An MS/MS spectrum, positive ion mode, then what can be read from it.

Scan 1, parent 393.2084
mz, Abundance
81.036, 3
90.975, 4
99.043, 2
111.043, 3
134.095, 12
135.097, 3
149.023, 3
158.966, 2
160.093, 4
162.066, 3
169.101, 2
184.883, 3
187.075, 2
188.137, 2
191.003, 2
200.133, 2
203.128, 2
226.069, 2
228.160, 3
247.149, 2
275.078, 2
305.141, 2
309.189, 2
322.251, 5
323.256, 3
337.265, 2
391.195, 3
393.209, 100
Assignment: Fragments with one fitting formula: 169.101 C13H13+, 134.095 C9H12N+. Formula: undetermined. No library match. It comes off at 10.2 min.

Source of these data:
Organism: Homo sapiens
Acquired on: maXis (Bruker Daltonics maXis series)
Preparation in this study: Stool swab extraction in 96-well plates; C18 reversed-phase LC-MS/MS, positive mode, maXis QTOF.
Dose: dilution factor 2
Material: human stool
Dataset: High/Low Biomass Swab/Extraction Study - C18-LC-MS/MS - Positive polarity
